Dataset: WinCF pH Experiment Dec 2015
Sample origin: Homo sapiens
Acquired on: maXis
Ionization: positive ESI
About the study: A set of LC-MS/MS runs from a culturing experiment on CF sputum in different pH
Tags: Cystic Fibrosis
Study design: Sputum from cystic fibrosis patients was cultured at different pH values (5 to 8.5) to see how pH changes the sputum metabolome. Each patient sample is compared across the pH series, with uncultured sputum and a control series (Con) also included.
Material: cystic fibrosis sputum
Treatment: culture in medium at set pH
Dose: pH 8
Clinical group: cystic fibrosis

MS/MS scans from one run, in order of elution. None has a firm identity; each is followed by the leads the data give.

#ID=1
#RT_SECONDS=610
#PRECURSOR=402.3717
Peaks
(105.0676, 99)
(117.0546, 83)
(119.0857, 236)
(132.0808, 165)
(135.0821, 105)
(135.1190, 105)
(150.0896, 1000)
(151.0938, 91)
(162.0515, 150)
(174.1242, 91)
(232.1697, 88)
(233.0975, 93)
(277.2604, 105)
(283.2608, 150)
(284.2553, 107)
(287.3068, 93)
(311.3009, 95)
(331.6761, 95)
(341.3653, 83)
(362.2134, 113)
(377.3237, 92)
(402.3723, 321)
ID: Tentative composition C27H48NO+.
Peak formulas, by exact mass: 119.0857 = C9H11+; 132.0808 = C9H10N+; 150.0896 = C9H12NO+; 232.1697 = C15H22NO+ (C12H26 lost); 402.3723 = C27H48NO+ (precursor)

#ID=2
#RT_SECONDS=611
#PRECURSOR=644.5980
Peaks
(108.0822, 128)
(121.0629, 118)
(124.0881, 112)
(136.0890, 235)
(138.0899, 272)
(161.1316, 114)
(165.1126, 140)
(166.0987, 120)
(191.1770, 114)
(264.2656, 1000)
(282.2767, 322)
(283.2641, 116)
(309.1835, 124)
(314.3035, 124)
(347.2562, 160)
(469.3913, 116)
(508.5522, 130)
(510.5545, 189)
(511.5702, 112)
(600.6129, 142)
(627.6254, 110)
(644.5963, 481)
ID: Precursor loses CO2 to 600.6129. Low-mass fragments fit 161.1316 C12H17+. No formula scored well. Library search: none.

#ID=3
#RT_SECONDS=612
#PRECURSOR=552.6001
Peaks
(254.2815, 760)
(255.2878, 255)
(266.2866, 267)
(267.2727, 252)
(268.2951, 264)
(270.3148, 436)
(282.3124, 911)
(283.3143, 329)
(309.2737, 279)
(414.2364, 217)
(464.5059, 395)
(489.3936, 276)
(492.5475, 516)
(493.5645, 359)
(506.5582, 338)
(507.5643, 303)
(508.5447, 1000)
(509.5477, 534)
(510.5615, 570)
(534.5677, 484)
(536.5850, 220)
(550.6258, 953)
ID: Precursor loses C2H6O to 506.5582. No formula scored well. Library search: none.

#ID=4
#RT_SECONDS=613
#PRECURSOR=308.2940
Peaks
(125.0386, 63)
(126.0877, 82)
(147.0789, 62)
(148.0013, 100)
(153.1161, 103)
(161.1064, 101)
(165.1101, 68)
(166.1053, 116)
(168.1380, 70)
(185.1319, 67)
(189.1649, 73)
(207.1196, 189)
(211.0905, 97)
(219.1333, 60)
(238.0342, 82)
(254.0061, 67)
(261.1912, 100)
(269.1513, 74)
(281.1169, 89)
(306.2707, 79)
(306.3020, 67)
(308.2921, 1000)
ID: Tentative composition C20H38NO+. A better scan would help confirm this.

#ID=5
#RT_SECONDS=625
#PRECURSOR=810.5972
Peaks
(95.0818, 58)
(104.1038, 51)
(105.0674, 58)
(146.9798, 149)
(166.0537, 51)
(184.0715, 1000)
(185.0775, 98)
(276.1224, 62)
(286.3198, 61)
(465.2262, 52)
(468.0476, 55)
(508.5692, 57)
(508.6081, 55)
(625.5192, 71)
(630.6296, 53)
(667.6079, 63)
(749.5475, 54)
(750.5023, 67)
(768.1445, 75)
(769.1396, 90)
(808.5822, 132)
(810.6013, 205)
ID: Probably PC 38:4, C46H84NO8P, as [M+H]+.
Peak formulas, by exact mass: 276.1224 = C15H18NO4+; 749.5475 = C44H78O7P+ (C2H7NO lost); 810.6013 = C46H85NO8P+ (precursor)

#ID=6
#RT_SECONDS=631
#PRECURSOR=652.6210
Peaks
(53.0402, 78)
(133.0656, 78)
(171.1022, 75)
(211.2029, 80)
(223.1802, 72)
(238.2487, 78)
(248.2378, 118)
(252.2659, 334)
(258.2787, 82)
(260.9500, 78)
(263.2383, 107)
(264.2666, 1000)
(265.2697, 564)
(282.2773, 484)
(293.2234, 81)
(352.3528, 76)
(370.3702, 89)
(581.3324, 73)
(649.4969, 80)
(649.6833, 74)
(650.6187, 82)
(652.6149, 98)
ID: Probably Cer 41:1;O3, C41H81NO4, as [M+H]+.
Peak formulas, by exact mass: 248.2378 = C17H30N+; 252.2659 = C17H34N+; 258.2787 = C16H36NO+; 264.2666 = C18H34N+; 282.2773 = C18H36NO+; 652.6149 = C41H82NO4+ (precursor)

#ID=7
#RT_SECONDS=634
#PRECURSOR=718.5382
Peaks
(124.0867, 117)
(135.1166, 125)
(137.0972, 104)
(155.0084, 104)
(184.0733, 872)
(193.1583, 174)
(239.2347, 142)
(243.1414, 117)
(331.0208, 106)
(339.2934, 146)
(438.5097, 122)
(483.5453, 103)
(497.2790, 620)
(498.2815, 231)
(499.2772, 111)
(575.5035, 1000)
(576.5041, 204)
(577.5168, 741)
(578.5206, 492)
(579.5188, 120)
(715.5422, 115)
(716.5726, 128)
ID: The ion is C39H77NO8P+. Likely class: Glycerophospholipids. A better scan would help confirm this.
Peak formulas, by exact mass: 135.1166 = C10H15+; 193.1583 = C13H21O+; 239.2347 = C16H31O+; 575.5035 = C37H67O4+ (C2H10NO4P lost); 577.5168 = C37H69O4+ (C2H8NO4P lost)

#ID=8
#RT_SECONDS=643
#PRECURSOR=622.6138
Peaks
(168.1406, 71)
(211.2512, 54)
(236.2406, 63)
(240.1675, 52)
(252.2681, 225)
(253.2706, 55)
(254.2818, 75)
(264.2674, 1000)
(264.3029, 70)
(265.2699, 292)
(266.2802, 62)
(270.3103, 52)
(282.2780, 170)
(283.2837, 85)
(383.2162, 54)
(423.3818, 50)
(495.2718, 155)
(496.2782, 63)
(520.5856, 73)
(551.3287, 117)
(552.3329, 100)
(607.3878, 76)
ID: Tentatively the lipid Cer 40:1;O2 (C40H79NO3, [M+H]+).
Peak formulas, by exact mass: 252.2681 = C17H34N+; 254.2818 = C17H36N+; 264.2674 = C18H34N+; 282.2780 = C18H36NO+; 423.3818 = C27H51O3+ (C13H29N lost)

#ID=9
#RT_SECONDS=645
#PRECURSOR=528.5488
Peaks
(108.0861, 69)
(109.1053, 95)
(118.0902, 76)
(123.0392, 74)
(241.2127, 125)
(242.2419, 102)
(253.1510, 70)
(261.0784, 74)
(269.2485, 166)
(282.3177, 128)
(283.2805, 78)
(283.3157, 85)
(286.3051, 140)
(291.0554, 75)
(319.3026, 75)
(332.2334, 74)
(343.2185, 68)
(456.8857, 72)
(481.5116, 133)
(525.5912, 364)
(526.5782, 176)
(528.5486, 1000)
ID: No formula scored well. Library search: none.

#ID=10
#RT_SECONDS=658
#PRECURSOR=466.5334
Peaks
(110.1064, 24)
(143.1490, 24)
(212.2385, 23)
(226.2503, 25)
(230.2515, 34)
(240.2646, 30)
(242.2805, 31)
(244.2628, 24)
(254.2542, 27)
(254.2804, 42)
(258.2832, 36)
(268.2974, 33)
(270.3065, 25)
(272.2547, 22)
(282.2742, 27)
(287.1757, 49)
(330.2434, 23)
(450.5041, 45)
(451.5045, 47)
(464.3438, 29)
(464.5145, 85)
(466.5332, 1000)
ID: Tentative composition C32H68N+. A better scan would help confirm this.

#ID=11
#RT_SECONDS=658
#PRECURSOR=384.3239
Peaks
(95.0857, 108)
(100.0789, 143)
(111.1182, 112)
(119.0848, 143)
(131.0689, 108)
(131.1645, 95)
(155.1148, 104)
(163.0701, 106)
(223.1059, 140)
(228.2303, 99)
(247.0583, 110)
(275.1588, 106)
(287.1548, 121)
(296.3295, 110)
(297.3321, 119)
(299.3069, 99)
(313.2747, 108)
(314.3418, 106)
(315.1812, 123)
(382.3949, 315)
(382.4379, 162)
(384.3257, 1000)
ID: Low-mass fragments fit 119.0848 C9H11+, 95.0857 C7H11+. No formula scored well. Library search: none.

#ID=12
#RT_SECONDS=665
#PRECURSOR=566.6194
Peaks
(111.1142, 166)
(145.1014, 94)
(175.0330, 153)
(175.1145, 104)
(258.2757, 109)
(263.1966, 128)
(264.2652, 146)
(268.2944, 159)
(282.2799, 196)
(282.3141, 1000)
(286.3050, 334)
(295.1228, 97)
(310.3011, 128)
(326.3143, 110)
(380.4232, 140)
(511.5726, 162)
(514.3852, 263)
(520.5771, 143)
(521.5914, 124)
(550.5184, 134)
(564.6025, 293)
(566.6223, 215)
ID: Tentative composition C38H80NO+.

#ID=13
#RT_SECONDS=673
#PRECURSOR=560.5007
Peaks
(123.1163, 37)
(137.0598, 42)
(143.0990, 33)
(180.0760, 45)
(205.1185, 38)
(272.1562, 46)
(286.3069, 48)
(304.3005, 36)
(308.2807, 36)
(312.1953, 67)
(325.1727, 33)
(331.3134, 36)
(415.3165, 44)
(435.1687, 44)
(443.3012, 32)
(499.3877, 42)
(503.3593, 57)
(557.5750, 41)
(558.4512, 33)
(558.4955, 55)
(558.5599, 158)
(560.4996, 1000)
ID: Tentative composition C34H67NNaO3+. Another ion of the same compound would help confirm this.

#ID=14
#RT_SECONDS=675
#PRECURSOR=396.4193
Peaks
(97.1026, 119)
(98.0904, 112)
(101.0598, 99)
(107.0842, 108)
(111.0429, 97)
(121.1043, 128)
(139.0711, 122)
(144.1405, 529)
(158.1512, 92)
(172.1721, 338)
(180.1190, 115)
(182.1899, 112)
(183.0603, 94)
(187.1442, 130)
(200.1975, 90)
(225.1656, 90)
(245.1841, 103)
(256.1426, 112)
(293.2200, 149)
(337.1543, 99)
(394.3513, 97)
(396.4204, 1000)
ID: Tentative composition C26H54NO+. A better scan would help confirm this. Some main peaks are unassigned, so the spectrum may be mixed.

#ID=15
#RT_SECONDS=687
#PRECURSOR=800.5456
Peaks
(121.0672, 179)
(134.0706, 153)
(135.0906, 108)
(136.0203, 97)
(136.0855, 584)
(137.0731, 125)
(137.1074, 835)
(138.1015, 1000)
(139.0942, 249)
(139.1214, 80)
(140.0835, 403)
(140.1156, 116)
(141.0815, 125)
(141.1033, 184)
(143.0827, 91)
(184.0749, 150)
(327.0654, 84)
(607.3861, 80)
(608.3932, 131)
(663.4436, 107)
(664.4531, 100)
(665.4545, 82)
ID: Low-mass fragments fit 138.1015 C7H12N3+, 137.1074 C8H13N2+, 135.0906 C8H11N2+. No formula scored well. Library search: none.
